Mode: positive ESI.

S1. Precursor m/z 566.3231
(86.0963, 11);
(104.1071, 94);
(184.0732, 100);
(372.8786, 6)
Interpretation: A weak lead: LPC 22:7, C30H48NO7P, [M+H]+. tR 307 s.
Fragment ions: 184.0732 C5H15NO4P+; 104.1071 C5H14NO+; 86.0963 C5H12N+

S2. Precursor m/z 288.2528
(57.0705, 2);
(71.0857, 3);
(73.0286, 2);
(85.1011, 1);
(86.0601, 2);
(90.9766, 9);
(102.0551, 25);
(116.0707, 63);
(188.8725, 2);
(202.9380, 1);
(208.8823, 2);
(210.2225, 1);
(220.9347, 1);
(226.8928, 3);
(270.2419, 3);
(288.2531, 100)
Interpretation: [M+H]+ of C16H33NO3; probably 2-(dodecylamino)-3-hydroxybutanoic acid, CCCCCCCCCCCCNC(C(=O)O)C(C)O or a near isomer. Class: Carboxylic acids and derivatives. tR 309 s.
Fragment ions: 288.2531 precursor; 270.2419 C16H32NO2+ (H2O lost); 116.0707 C5H10NO2+; 102.0551 C4H8NO2+; 71.0857 C5H11+
Candidates for C16H33NO3 [M+H]+, with the chance of each: 2-(dodecylamino)-3-hydroxybutanoic acid, CCCCCCCCCCCCNC(C(=O)O)C(C)O 35%; 3-[2-hydroxydodecyl(methyl)amino]propanoic acid, CCCCCCCCCCC(O)CN(C)CCC(=O)O 6%; none of these 59%

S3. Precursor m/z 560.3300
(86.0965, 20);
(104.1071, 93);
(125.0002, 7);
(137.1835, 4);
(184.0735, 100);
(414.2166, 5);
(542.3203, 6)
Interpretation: Ion formula probably C26H52NNaO8P+. Another ion of the same compound would help confirm this. tR 310 s.
Fragment ions: 542.3203 C26H50NNaO7P+ (H2O lost); 104.1071 C5H14NO+; 86.0965 C5H12N+

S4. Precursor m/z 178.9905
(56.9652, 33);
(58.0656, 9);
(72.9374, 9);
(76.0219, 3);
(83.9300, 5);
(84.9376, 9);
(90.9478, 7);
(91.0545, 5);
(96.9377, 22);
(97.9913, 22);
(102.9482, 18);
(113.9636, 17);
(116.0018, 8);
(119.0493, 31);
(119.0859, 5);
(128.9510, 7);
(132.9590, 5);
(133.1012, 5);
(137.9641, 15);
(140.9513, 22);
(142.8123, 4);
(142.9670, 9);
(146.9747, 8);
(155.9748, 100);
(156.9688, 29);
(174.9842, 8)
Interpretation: Reads as inorganic or metal-containing ion. tR 311 s.

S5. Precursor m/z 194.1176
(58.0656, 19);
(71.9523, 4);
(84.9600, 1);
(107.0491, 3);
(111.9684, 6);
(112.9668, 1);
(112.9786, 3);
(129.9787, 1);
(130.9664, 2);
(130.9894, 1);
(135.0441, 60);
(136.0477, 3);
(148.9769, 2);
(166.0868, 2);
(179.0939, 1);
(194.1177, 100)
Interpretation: [M]+ of C11H16NO2; best candidate, uncertain: (4-carboxyphenyl)methyl-trimethylazanium, C[N+](C)(C)Cc1ccc(C(=O)O)cc1. tR 316 s.
Fragment ions: 194.1177 precursor; 135.0441 C8H7O2+ (C3H9N lost); 107.0491 C7H7O+ (C4H9NO lost); 58.0656 C3H8N+
Candidates for C11H16NO2 [M]+, with the chance of each: (4-carboxyphenyl)methyl-trimethylazanium, C[N+](C)(C)Cc1ccc(C(=O)O)cc1 57%; (3-carboxyphenyl)methyl-trimethylazanium, C[N+](C)(C)Cc1cccc(C(=O)O)c1 6%; none of these 37%

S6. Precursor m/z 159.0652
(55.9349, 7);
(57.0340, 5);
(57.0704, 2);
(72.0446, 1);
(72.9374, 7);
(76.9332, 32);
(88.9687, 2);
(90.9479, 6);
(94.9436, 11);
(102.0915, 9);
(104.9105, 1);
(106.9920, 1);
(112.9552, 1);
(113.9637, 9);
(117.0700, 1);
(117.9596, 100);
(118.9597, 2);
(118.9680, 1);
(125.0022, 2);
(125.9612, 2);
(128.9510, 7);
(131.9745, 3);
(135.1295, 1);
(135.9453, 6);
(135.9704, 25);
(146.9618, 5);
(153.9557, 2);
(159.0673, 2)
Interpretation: Ion formula probably C7H11O4+. A better scan would help confirm this. Some main peaks are unassigned, so the spectrum may be mixed. tR 317 s.

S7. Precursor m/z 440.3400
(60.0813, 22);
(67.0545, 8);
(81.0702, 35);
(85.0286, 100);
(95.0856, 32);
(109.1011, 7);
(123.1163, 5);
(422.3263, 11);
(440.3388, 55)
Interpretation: By mass alone: 123.1163 C9H15+, 109.1011 C8H13+, 95.0856 C7H11+, 85.0286 C4H5O2+, 81.0702 C6H9+, 67.0545 C5H7+, 60.0813 C3H10N+. Often a marker: 85.0286 (the acylcarnitine marker); isomers are possible. Candidate ion formulas, none certain: C24H47N3O2P+ 0.10. tR 317 s.

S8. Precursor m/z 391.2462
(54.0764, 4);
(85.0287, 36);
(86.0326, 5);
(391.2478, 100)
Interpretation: Ion formula probably C23H35O5+. A better scan would help confirm this. tR 318 s.
Fragment ions: 391.2478 precursor; 85.0287 C4H5O2+

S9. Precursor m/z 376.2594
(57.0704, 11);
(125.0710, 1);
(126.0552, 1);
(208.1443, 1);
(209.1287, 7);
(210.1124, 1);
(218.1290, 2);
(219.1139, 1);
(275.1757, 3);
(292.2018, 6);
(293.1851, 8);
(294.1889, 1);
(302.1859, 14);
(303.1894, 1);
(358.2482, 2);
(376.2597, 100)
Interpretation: [M+H]+ of C21H33N3O3, probably CC(C)(C)C(=O)Nc1cc(NC(=O)C(C)(C)C)cc(NC(=O)C(C)(C)C)c1. tR 320 s.
Fragment ions: 376.2597 precursor; 358.2482 C21H32N3O2+ (H2O lost); 302.1859 C17H24N3O2+ (C4H10O lost); 293.1851 C16H25N2O3+ (C5H9N lost); 292.2018 C16H26N3O2+ (C5H8O lost); 275.1757 C16H23N2O2+; 219.1139 C12H15N2O2+; 218.1290 C12H16N3O+; 210.1124 C11H16NO3+; 209.1287 C11H17N2O2+; 208.1443 C11H18N3O+; 126.0552 C6H8NO2+; 57.0704 C4H9+
Candidates for C21H33N3O3 [M+H]+, with the chance of each: CC(C)(C)C(=O)Nc1cc(NC(=O)C(C)(C)C)cc(NC(=O)C(C)(C)C)c1 75%; none of these 25%

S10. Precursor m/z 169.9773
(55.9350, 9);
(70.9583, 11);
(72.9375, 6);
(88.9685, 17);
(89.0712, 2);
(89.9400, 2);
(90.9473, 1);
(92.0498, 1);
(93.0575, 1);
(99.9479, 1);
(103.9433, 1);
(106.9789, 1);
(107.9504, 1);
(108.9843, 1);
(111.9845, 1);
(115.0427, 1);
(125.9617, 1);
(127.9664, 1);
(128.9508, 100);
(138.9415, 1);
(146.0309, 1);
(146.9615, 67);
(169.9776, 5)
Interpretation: Reads as inorganic or metal-containing ion. tR 320 s.

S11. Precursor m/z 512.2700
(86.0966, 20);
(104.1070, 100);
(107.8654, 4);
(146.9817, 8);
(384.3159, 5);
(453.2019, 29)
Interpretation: By mass alone: 104.1070 C5H14NO+, 86.0966 C5H12N+. Often a marker: 104.1070 (choline), 86.0966 (leucine or isoleucine immonium); isomers are possible. tR 320 s.

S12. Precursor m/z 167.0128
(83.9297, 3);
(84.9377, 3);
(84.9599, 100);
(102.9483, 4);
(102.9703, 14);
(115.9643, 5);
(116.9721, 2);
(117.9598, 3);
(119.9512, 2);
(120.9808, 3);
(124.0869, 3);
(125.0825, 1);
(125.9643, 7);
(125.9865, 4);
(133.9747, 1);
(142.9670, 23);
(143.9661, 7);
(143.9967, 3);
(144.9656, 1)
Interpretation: Reads as inorganic or metal-containing ion. tR 321 s.

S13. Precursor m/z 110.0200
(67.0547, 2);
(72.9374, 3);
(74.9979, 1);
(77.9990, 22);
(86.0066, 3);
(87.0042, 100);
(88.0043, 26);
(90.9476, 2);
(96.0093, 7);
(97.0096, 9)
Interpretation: Likely magnesium adduct ion: MgC2H4N3O+. A better scan would help confirm this. tR 321 s.

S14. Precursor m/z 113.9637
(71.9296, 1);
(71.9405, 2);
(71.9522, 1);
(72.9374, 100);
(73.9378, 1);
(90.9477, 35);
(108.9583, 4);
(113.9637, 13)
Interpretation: Reads as inorganic or metal-containing ion. tR 330 s.

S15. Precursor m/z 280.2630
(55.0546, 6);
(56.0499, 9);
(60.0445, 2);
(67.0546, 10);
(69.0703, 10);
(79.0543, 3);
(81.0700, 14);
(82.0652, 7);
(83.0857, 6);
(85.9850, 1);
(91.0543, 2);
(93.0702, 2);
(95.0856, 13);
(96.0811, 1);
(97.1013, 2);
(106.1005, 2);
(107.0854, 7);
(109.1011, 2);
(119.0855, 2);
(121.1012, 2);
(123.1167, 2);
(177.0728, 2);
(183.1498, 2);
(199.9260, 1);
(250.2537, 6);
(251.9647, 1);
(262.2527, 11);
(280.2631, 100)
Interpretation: A weak lead: SPB 18:2;O2, C18H35NO2, [M+H-H2O]+. tR 330 s.
Fragment ions: 280.2631 precursor; 262.2527 C18H32N+ (H2O lost); 250.2537 C17H32N+ (CH2O lost); 123.1167 C9H15+; 121.1012 C9H13+; 119.0855 C9H11+; 109.1011 C8H13+; 107.0854 C8H11+; 97.1013 C7H13+; 96.0811 C6H10N+; 95.0856 C7H11+; 93.0702 C7H9+; 91.0543 C7H7+; 83.0857 C6H11+; 82.0652 C5H8N+; 81.0700 C6H9+; 79.0543 C6H7+; 69.0703 C5H9+; 67.0546 C5H7+; 60.0445 C2H6NO+; 56.0499 C3H6N+; 55.0546 C4H7+

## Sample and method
Source: Mus musculus
Instrument: Q Exactive
Preparation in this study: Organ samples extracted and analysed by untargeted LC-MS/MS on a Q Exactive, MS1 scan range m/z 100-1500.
Sex: female
Material: lung
Project: ABX 3D Mouse Plates 22-28
